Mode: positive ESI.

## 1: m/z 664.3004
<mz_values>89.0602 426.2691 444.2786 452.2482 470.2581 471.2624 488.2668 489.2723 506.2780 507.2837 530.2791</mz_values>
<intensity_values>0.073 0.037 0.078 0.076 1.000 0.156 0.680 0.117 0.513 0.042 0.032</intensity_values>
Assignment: Small ions: 89.0602 C4H9O2+. Tentative formulas, best first: C30H50NO13S+ (score 0.25, explains 85%). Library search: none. Retention time: 4.2 min.

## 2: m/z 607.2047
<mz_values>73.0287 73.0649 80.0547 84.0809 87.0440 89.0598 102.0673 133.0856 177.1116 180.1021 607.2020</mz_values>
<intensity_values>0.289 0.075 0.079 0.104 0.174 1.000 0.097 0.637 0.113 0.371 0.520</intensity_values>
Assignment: Small ions: 133.0856 C6H13O3+, 89.0598 C4H9O2+, 87.0440 C4H7O2+, 84.0809 C5H10N+, 73.0649 C4H9O+, 73.0287 C3H5O2+. Tentative formulas, best first: C33H32N2NaO8+ (score 0.33, explains 94%). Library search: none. Retention time: 4.3 min.

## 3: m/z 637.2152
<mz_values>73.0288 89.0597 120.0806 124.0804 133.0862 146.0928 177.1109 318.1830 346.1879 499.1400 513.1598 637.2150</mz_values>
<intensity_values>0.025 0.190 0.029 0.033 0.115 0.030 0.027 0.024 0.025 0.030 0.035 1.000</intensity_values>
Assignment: Small ions: 146.0928 C5H12N3O2+, 133.0862 C6H13O3+, 120.0806 C8H10N+, 89.0597 C4H9O2+, 73.0288 C3H5O2+. No formula scored well. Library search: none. Retention time: 4.4 min.

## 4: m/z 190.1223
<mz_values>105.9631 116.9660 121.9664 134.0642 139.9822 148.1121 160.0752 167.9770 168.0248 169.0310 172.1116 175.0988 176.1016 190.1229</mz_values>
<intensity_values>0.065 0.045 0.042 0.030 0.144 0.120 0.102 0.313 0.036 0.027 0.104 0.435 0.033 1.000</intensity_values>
<assignment>"" "" "" "" "" "C10H14N+" "C10H10NO+" "" "" "" "C12H14N+" "C11H13NO+•" "" "C12H16NO+ (precursor)"</assignment>
Assignment: C12H16NO+; most likely C12H15NO as [M+H]+. No structure assigned. Confidence 0.82. Retention time: 4.4 min.

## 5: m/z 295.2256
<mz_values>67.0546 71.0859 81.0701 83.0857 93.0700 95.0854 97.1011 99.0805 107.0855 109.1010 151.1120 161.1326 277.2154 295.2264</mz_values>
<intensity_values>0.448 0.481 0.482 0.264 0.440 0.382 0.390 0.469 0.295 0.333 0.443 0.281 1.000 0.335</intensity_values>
<assignment>"C5H7+" "C5H11+" "C6H9+" "C6H11+" "C7H9+" "C7H11+" "C7H13+" "C6H11O+" "C8H11+" "C8H13+" "C10H15O+" "C12H17+" "C18H29O2+" "C18H31O3+ (precursor)"</assignment>
Assignment: A weak lead: FA 18:3;O, C18H30O3, [M+H]+. Confidence 0.54. Retention time: 4.4 min.

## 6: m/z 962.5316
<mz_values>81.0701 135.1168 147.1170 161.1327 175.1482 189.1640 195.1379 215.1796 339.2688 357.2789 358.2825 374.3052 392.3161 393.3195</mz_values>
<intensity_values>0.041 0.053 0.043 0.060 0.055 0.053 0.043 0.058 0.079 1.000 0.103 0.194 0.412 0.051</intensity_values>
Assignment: Small ions: 161.1327 C12H17+, 135.1168 C10H15+. No formula scored well. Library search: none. Retention time: 4.4 min.

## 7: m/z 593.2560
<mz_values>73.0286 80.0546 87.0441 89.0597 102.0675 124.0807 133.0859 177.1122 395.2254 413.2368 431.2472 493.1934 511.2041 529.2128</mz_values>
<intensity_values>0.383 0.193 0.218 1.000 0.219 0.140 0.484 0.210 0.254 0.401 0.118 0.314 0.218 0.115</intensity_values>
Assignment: Small ions: 133.0859 C6H13O3+, 89.0597 C4H9O2+, 87.0441 C4H7O2+, 73.0286 C3H5O2+. No formula scored well. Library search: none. Retention time: 4.5 min.

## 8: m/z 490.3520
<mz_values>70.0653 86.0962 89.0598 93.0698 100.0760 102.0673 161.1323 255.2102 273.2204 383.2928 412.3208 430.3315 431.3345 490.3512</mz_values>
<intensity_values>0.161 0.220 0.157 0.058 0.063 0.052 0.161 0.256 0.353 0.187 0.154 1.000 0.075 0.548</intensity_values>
<assignment>"C4H8N+" "C5H12N+" "" "C7H9+" "C5H10NO+" "" "C12H17+" "C19H27+" "C19H29O+" "" "C27H42NO2+" "C27H44NO3+" "" "C29H48NO5+ (precursor)"</assignment>
Assignment: C29H48NO5+; most likely C29H47NO5 as [M+H]+. No structure assigned. Confidence 0.89. Retention time: 4.5 min.
Ranked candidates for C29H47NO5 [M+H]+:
- 0.17 CC(=O)OC1CC(CO)CNC12OC1CC3C4CCC5CC(O)CCC5(C)C4CCC3(C)C1C2C (in silico)
- 0.83 something else

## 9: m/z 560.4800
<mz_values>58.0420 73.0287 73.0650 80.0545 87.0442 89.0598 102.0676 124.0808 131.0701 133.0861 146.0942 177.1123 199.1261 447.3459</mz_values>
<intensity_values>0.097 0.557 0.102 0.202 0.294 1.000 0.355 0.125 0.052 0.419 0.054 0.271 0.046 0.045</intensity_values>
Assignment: Small ions: 133.0861 C6H13O3+, 131.0701 C6H11O3+, 89.0598 C4H9O2+, 87.0442 C4H7O2+, 73.0650 C4H9O+, 73.0287 C3H5O2+. No formula scored well. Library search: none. Retention time: 4.8 min.

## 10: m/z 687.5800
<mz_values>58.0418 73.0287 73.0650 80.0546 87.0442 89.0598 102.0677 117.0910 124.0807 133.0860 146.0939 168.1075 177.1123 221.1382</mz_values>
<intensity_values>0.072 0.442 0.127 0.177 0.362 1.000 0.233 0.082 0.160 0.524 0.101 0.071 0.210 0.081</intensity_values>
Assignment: Small ions: 133.0860 C6H13O3+, 117.0910 C6H13O2+, 89.0598 C4H9O2+, 87.0442 C4H7O2+, 73.0650 C4H9O+, 73.0287 C3H5O2+. No formula scored well. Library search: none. Retention time: 4.8 min.

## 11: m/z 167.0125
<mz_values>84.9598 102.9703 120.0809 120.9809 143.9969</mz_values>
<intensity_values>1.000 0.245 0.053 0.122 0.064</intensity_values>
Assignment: Reads as inorganic or metal-containing ion. Confidence 0.80. Retention time: 4.9 min.

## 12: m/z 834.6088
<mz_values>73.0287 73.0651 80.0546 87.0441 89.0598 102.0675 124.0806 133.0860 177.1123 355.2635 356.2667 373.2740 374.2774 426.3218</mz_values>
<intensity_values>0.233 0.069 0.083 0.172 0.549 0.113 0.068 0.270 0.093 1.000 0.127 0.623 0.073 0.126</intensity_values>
<assignment>"C3H5O2+" "C4H9O+" "" "C4H7O2+" "" "" "" "" "" "C24H35O2+" "" "C24H37O3+" "" "C24H44NO5+"</assignment>
Assignment: Ion formula probably C48H84NO10+. Confidence 0.70. Retention time: 4.9 min.

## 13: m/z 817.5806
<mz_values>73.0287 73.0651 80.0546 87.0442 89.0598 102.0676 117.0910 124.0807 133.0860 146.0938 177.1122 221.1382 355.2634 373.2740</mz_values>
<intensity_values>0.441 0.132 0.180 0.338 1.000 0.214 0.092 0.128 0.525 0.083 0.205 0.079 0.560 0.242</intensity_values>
<assignment>"C3H5O2+" "C4H9O+" "" "C4H7O2+" "" "" "C6H13O2+" "" "" "" "" "" "C24H35O2+" "C24H37O3+"</assignment>
Assignment: Ion formula probably C48H81O10+. This scan alone may not settle the call. Confidence 0.78. Retention time: 4.9 min.
Ranked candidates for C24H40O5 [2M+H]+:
- 0.30 Muricholic acid, CC(CCC(=O)O)C1CCC2C3C(O)C(O)C4CC(O)CCC4(C)C3CCC12C
- 0.70 something else

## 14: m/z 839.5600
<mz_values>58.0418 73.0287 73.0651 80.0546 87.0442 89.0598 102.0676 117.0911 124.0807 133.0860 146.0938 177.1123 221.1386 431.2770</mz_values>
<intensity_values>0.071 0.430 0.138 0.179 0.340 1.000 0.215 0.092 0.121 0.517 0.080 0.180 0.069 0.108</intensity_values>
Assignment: Small ions: 133.0860 C6H13O3+, 117.0911 C6H13O2+, 89.0598 C4H9O2+, 87.0442 C4H7O2+, 73.0651 C4H9O+, 73.0287 C3H5O2+. No formula scored well. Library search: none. Retention time: 5.0 min.

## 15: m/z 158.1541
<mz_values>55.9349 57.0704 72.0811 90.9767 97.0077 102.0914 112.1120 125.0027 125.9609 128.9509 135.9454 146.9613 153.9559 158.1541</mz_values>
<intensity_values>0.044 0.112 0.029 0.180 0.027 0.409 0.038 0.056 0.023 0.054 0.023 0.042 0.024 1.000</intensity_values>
<assignment>"" "C4H9+" "C4H10N+" "" "" "C5H12NO+" "C7H14N+" "" "" "" "" "" "" "C9H20NO+ (precursor)"</assignment>
Assignment: C9H20NO+; most likely C9H19NO as [M+H]+. No structure assigned. Confidence 0.88. Retention time: 5.1 min.
Ranked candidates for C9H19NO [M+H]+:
- 0.06 3-methyl-N-(2-methylpropyl)butanamide, CC(C)CNC(=O)CC(C)C
- 0.06 N-(2-methylpropyl)pentanamide, CCCCC(=O)NCC(C)C
- 0.05 N,N-dibutylformamide, CCCCN(C=O)CCCC
- 0.83 something else

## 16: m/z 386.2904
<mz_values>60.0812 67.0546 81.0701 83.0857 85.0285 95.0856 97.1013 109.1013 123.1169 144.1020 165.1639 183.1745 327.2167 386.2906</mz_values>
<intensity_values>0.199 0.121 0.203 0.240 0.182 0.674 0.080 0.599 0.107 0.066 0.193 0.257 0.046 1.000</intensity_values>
<assignment>"C3H10N+" "C5H7+" "C6H9+" "C6H11+" "C4H5O2+" "C7H11+" "C7H13+" "C8H13+" "C9H15+" "C7H14NO2+" "C12H21+" "C12H23O+" "C18H31O5+" "C21H40NO5+ (precursor)"</assignment>
Assignment: C21H40NO5+; most likely C21H39NO5 as [M+H]+. No structure assigned. Confidence 0.84. Retention time: 5.1 min.

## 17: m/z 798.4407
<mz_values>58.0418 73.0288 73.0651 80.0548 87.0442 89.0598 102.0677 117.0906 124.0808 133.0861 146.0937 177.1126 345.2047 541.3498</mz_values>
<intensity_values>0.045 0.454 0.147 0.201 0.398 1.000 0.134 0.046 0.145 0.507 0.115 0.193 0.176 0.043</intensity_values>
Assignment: Small ions: 133.0861 C6H13O3+, 89.0598 C4H9O2+, 87.0442 C4H7O2+, 73.0651 C4H9O+, 73.0288 C3H5O2+. No formula scored well. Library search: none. Retention time: 5.1 min.

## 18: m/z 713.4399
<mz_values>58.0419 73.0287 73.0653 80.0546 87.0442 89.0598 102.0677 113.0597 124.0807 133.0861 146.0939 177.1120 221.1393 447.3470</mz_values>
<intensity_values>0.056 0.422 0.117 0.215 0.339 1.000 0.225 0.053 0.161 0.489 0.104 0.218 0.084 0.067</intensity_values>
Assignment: Small ions: 133.0861 C6H13O3+, 113.0597 C6H9O2+, 89.0598 C4H9O2+, 87.0442 C4H7O2+, 73.0653 C4H9O+, 73.0287 C3H5O2+. No formula scored well. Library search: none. Retention time: 5.1 min.

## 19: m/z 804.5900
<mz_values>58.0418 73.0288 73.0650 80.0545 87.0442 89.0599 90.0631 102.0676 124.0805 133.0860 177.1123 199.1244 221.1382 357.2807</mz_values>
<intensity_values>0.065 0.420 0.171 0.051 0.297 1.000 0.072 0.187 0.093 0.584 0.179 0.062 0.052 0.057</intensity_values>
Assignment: Small ions: 133.0860 C6H13O3+, 89.0599 C4H9O2+, 87.0442 C4H7O2+, 73.0650 C4H9O+, 73.0288 C3H5O2+. No formula scored well. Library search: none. Retention time: 5.1 min.

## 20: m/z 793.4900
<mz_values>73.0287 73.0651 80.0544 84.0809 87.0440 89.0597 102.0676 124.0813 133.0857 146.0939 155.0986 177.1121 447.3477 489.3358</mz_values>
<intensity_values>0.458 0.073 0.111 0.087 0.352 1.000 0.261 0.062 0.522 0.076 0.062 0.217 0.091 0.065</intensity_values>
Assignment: Small ions: 133.0857 C6H13O3+, 89.0597 C4H9O2+, 87.0440 C4H7O2+, 84.0809 C5H10N+, 73.0651 C4H9O+, 73.0287 C3H5O2+. No formula scored well. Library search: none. Retention time: 5.1 min.

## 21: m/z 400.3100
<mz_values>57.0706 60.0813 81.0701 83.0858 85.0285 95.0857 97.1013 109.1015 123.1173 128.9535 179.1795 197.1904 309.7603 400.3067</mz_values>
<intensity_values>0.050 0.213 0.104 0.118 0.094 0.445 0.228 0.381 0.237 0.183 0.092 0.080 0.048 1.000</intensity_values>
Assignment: Small ions: 123.1173 C9H15+, 109.1015 C8H13+, 97.1013 C7H13+, 95.0857 C7H11+, 85.0285 C4H5O2+, 83.0858 C6H11+, 81.0701 C6H9+, 60.0813 C3H10N+. No formula scored well. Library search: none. Retention time: 5.4 min.

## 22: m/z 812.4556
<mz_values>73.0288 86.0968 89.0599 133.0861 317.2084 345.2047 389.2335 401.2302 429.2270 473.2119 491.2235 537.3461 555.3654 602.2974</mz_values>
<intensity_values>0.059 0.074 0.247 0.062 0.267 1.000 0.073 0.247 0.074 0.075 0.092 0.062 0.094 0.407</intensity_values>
<assignment>"C3H5O2+" "C5H12N+" "" "" "C18H30NaO3+" "C19H30NaO4+" "C23H33O5+" "C22H34NaO5+" "C25H33O6+" "" "" "" "C32H52NaO6+" "C32H44NO10+"</assignment>
Assignment: [M+Na]+ of C43H67NO12; a weak lead is C=CCC1C=C(C)CC(C)CC(O)C2OC(O)(C(=O)C(=O)N3CCCCC3C(=O)OC(C(C)=CC3CCC(O)C(OC)C3)C(C)C(O)CC1=O)C(C)CC2OC or something close to it. Confidence 0.52. Retention time: 5.4 min.
Ranked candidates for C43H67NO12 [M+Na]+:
- 0.07 C=CCC1C=C(C)CC(C)CC(OC)C(O)C2CC(C)C(O)(O2)C(=O)C(=O)N2CCCCC2C(=O)OC(C(C)=CC2CCC(O)C(OC)C2)C(C)C(O)CC1=O
- 0.06 13-O-demethyl Tacrolimus, C=CCC1C=C(C)CC(C)CC(OC)C2OC(O)(C(=O)C(=O)N3CCCCC3C(=O)OC(C(C)=CC3CCC(O)C(OC)C3)C(C)C(O)CC1=O)C(C)CC2O
- 0.06 C=CCC1C=C(C)CC(C)C(OC)C2OC(O)(C(=O)C(=O)N3CCCCC3C(=O)OC(C(C)=CC3CCC(O)C(OC)C3)C(C)C(O)CC1=O)C(C)CC2OC
- 0.06 C=CCC1C=C(C)CC(C)CC(OC)C2OC(O)(C(=O)C(=O)N3CCCC3C(=O)OC(C(C)=CC3CCC(O)C(OC)C3)C(C)C(O)CC1=O)C(C)CC2OC
- 0.05 C=CCC1C=C(C)CC(C)CC(O)C2OC(O)(C(=O)C(=O)N3CCCCC3C(=O)OC(C(C)=CC3CCC(O)C(OC)C3)C(C)C(O)CC1=O)C(C)CC2OC
- 0.70 something else

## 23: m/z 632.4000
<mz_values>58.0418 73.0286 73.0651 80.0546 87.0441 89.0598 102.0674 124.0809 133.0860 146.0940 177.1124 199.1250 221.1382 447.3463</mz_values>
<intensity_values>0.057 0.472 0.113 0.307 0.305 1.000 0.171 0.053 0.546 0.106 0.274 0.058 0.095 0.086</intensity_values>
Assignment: Tentative formulas, best first: C32H58NO11+ (score 0.64, explains 79%). Assuming C32H58NO11+: peaks explained: 447.3463 C28H47O4+, 221.1382 C10H21O5+, 177.1124 C8H17O4+, 133.0860 C6H13O3+, 89.0598 C4H9O2+, 87.0441 C4H7O2+, 73.0651 C4H9O+, 73.0286 C3H5O2+. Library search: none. Retention time: 5.5 min.

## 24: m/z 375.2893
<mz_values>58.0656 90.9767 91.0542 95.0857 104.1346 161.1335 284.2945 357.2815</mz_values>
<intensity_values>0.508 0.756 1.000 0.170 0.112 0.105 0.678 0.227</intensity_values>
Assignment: C24H39O3+; most likely C24H38O3 as [M+H]+. No structure assigned. Some main peaks are unassigned, so the spectrum may be mixed. Retention time: 5.6 min.

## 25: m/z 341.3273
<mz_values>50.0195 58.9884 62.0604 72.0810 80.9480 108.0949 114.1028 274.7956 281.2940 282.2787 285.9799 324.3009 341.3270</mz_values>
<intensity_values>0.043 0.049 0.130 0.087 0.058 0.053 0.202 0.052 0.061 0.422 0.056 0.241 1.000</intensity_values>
<assignment>"" "" "C2H8NO+" "C4H10N+" "" "" "C5H12N3+" "" "" "C18H36NO+" "" "C19H38N3O+" "C19H41N4O+ (precursor)"</assignment>
Assignment: C19H41N4O+; most likely C19H40N4O as [M+H]+. No structure assigned. Confidence 0.94. Retention time: 5.7 min.
Ranked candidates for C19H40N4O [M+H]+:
- 0.30 N-[4-(diaminomethylideneamino)butyl]tetradecanamide, CCCCCCCCCCCCCC(=O)NCCCCN=C(N)N
- 0.70 something else

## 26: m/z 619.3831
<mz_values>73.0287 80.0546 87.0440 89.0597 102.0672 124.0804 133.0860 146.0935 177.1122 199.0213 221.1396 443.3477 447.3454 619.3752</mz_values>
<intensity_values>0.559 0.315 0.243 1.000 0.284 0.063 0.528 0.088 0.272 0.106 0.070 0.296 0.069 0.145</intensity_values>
<assignment>"C3H5O2+" "" "C4H7O2+" "" "" "" "" "" "" "C6H8NaO6+" "" "" "C26H48NaO4+" "C33H56NaO9+ (precursor)"</assignment>
Assignment: Ion formula probably C33H56NaO9+. This ion alone may not settle the call. Confidence 0.68. Retention time: 5.7 min.

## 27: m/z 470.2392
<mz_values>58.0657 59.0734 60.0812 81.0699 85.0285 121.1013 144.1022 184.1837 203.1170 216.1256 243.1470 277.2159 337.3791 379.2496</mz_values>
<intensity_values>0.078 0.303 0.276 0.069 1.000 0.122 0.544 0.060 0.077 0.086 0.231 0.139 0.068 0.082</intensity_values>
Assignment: Small ions: 144.1022 C7H14NO2+, 121.1013 C9H13+, 85.0285 C4H5O2+, 81.0699 C6H9+, 60.0812 C3H10N+, 58.0657 C3H8N+. Tentative formulas, best first: C23H36NO9+ (score 0.14, explains 62%). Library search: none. Retention time: 5.7 min.

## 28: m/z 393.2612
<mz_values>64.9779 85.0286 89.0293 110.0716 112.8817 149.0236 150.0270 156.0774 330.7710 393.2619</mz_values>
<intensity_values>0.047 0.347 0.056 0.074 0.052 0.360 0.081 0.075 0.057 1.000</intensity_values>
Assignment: Small ions: 110.0716 C5H8N3+, 85.0286 C4H5O2+. No formula scored well. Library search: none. Retention time: 5.8 min.

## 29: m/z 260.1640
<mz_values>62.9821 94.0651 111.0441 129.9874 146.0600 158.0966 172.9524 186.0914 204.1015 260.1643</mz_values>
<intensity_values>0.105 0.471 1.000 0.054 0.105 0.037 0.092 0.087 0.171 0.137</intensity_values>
<assignment>"" "C6H8N+" "C6H7O2+" "" "C9H8NO+" "" "" "C12H12NO+" "C12H14NO2+" "C16H22NO2+ (precursor)"</assignment>
Assignment: C16H22NO2+; most likely C16H21NO2 as [M+H]+. No structure assigned. Confidence 0.87. Retention time: 5.9 min.

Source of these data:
Sample origin: Homo sapiens
Mass spectrometer: Q Exactive
Preparation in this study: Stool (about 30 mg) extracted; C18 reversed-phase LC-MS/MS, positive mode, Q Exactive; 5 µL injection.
Material: feces
Method: C18 reversed-phase, positive mode, Q Exactive
Clinical group: inflammatory bowel disease
Title: SEED - Hyperbaric
